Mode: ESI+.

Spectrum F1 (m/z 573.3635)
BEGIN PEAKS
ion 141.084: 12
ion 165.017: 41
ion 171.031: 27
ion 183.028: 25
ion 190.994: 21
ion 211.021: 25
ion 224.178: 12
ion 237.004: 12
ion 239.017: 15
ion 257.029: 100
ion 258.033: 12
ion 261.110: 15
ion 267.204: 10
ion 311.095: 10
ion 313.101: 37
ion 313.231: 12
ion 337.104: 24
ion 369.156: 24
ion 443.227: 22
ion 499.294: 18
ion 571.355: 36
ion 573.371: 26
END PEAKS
Best ion formula, uncertain: C30H53O10+. This scan alone may not settle the call. tR 473 s.

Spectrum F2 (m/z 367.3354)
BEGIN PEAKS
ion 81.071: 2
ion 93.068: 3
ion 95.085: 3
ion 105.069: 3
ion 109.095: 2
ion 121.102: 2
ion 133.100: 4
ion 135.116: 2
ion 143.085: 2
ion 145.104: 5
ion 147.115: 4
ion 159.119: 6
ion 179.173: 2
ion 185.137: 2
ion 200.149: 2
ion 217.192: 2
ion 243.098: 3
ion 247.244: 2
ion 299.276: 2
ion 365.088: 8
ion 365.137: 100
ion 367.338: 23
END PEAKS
Composition C27H43+; not identified further. This scan alone may not settle the call. Some main peaks are unassigned, so the spectrum may be mixed. tR 473 s.

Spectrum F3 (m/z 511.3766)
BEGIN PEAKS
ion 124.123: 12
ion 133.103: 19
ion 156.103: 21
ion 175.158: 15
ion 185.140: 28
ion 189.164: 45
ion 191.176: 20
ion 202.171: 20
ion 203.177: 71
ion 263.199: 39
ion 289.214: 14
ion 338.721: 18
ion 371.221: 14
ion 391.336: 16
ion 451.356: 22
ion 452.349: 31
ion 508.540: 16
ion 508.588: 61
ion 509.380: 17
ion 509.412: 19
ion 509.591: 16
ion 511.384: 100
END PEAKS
Losses from the precursor: C2H4O2 to 451.356. Formula: undetermined. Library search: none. tR 475 s.

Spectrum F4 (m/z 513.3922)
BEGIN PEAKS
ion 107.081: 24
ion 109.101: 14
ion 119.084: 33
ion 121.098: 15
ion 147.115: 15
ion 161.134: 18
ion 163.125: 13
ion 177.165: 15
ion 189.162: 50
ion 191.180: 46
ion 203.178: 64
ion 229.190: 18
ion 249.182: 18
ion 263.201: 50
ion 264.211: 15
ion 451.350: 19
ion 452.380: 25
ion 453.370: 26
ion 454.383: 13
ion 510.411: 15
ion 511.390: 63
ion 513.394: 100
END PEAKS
Losses from the precursor: C2H4O2 to 453.370. Composition C33H53O4+; not identified further. This scan alone may not settle the call. tR 476 s.

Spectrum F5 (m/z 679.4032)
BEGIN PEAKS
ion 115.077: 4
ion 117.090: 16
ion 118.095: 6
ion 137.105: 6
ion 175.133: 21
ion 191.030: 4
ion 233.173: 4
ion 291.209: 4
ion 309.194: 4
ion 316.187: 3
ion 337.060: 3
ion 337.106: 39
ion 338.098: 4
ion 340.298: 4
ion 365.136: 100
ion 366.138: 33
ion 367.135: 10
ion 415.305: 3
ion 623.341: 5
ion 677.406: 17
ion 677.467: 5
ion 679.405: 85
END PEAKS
Best ion formula, uncertain: C37H59O11+. This scan alone may not settle the call. tR 477 s.

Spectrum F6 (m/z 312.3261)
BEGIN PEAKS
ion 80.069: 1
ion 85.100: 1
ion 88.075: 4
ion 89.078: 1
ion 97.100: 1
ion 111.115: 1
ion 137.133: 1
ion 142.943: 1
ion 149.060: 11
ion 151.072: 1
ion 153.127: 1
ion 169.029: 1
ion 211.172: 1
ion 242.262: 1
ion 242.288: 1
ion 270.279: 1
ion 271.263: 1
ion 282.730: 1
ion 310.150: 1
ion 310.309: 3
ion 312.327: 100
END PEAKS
Losses from the precursor: C3H6 to 270.279. Composition C20H42NO+; not identified further. This scan alone may not settle the call. tR 479 s.

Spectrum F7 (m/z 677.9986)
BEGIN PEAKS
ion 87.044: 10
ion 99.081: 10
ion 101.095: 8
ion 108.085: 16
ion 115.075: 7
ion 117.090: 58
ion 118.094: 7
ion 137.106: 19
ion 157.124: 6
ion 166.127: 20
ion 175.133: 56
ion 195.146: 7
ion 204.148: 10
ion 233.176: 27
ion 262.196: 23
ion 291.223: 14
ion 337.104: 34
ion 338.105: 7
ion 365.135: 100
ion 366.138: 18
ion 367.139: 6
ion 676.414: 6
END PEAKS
Small ions: 115.075 C6H11O2+, 87.044 C4H7O2+. Formula: undetermined. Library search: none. tR 480 s.

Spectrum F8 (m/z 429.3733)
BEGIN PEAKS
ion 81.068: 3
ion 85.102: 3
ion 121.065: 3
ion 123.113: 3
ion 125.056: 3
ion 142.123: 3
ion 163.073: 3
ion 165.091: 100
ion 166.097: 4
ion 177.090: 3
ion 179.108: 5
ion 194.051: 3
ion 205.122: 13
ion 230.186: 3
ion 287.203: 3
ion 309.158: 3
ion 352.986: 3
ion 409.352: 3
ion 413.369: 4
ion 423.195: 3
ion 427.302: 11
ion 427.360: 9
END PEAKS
Best ion formula, uncertain: C29H49O2+. This scan alone may not settle the call. Confidence 0.89. tR 481 s.

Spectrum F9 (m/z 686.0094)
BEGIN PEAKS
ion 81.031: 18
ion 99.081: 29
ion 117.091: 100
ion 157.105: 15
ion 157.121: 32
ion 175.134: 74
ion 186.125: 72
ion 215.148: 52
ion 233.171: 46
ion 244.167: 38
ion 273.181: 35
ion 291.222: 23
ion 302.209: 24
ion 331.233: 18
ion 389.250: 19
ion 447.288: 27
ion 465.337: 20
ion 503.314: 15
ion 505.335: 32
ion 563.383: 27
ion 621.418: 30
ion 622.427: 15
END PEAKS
Small ions: 117.091 C6H13O2+, 99.081 C6H11O+. Formula: undetermined. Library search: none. tR 482 s.

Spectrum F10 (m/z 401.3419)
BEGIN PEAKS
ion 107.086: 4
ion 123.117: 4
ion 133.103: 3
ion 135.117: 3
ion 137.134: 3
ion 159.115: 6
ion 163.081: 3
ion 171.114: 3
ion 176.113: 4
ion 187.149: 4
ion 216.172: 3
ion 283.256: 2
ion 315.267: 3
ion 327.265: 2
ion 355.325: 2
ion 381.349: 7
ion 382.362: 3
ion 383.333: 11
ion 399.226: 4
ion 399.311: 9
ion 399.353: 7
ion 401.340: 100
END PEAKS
Composition C27H45O2+; not identified further. This scan alone may not settle the call. tR 484 s.

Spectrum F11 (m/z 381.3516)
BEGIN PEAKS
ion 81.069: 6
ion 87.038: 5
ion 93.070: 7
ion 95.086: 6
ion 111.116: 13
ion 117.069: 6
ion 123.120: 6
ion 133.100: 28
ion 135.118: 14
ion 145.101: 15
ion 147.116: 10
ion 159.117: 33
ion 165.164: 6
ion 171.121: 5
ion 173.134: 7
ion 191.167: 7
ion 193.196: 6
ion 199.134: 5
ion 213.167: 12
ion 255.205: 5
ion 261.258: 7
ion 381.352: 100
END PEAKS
Peaks explained: 159.117 C12H15+, 145.101 C11H13+, 133.100 C10H13+. Best ion formula, uncertain: C28H45+. Class: Steroids and steroid derivatives. Confidence 0.80. tR 484 s.

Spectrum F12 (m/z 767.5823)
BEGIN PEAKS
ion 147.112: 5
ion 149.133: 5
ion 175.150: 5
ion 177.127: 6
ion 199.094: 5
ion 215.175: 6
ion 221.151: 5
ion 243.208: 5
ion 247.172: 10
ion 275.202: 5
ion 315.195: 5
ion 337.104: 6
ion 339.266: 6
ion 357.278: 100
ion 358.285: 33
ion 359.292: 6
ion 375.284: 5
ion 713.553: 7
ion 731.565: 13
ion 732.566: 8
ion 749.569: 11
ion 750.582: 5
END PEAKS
Losses from the precursor: H2O to 749.569. Tentatively CC(CCC(=O)OC(=O)CCC(C)C1CCC2C3C(O)CC4CC(O)CCC4(C)C3CCC12C)C1CCC2C3C(O)CC4CC(O)CCC4(C)C3CCC12C or a related isomer (C48H78O7, [M+H]+). This scan alone may not settle the call. Confidence 0.69. tR 485 s.

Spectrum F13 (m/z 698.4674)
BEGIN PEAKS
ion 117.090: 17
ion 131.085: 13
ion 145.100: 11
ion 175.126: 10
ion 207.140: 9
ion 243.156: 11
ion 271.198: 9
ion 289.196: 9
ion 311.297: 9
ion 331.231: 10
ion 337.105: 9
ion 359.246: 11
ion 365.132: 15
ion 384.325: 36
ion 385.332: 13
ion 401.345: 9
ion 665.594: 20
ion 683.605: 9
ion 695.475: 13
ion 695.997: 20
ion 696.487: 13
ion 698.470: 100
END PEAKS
Small ions: 131.085 C10H11+. Formula: undetermined. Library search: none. tR 488 s.

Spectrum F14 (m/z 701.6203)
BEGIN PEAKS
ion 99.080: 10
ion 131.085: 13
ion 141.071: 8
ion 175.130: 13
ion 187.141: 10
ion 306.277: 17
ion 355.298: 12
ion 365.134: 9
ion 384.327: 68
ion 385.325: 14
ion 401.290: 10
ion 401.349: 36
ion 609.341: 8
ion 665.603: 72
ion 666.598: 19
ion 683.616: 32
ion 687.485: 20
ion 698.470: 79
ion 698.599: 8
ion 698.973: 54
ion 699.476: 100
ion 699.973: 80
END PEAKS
Composition C44H81N2O4+; not identified further. This scan alone may not settle the call. tR 488 s.

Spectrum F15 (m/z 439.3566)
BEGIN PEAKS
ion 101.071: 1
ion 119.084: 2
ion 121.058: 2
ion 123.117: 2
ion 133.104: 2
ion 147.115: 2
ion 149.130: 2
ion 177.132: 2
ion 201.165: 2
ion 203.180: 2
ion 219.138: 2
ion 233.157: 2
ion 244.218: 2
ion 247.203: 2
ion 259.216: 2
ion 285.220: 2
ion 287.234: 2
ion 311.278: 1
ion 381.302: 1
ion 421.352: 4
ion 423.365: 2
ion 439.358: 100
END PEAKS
Composition C30H47O2+; not identified further. This scan alone may not settle the call. tR 492 s.

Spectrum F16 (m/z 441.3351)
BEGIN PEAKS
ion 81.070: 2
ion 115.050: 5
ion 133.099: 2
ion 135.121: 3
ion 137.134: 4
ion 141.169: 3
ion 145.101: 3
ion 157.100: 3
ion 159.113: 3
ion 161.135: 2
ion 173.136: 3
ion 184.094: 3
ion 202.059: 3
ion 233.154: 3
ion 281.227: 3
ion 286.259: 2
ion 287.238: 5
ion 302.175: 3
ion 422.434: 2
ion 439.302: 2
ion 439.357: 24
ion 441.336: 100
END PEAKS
Best ion formula, uncertain: C29H45O3+. This scan alone may not settle the call. tR 493 s.

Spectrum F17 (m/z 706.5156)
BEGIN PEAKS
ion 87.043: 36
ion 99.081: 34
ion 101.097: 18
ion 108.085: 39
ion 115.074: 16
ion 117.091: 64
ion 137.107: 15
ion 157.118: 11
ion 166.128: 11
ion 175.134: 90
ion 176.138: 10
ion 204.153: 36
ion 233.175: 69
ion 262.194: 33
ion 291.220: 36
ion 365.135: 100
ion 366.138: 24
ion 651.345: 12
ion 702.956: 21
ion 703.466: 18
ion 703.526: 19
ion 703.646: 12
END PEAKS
Small ions: 137.107 C8H13N2+, 117.091 C6H13O2+, 99.081 C6H11O+. Formula: undetermined. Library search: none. tR 494 s.

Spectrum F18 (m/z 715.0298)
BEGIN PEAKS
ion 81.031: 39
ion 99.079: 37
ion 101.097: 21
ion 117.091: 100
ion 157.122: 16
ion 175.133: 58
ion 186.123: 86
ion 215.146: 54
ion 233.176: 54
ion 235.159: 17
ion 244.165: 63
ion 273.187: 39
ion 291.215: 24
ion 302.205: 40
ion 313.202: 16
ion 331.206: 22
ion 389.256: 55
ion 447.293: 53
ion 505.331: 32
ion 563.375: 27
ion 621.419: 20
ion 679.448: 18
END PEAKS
Small ions: 157.122 C9H17O2+. Formula: undetermined. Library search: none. tR 494 s.

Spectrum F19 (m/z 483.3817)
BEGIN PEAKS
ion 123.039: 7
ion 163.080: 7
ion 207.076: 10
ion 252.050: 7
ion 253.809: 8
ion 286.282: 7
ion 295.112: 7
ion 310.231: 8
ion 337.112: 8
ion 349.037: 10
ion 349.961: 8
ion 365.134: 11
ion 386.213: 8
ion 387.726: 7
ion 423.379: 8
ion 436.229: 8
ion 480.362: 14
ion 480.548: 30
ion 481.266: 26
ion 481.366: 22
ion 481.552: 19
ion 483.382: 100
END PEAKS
Best ion formula, uncertain: C32H51O3+. This scan alone may not settle the call. tR 495 s.

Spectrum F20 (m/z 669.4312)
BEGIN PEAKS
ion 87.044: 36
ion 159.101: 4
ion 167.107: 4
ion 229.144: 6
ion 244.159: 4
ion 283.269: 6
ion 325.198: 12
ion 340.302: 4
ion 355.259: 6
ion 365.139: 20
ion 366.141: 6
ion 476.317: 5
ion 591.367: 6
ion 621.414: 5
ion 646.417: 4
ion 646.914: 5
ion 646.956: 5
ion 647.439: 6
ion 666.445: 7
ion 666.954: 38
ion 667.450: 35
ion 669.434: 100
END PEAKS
Small ions: 159.101 C8H15O3+, 87.044 C4H7O2+. Formula: undetermined. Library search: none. tR 496 s.

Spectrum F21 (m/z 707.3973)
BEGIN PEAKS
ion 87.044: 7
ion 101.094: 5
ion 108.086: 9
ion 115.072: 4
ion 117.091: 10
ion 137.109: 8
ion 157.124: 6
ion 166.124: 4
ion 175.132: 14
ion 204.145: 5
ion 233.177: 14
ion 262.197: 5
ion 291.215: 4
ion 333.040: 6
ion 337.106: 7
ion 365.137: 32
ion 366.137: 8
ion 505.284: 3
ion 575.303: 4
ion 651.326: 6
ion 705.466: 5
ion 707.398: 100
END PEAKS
Small ions: 87.044 C4H7O2+. Formula: undetermined. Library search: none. tR 497 s.

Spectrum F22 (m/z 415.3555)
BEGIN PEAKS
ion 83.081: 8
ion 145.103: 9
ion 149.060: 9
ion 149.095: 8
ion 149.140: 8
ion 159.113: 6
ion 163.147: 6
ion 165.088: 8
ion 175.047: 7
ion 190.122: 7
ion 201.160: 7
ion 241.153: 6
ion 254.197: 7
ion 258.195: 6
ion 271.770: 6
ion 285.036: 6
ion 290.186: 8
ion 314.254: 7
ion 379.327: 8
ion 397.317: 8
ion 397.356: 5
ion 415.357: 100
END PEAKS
Best ion formula, uncertain: C28H47O2+. This scan alone may not settle the call. tR 497 s.

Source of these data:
Species: Homo sapiens
Acquired on: maXis
Material: feces
Dataset: Danone fermentation study
Tags: fecal, fermentation, fermented foods
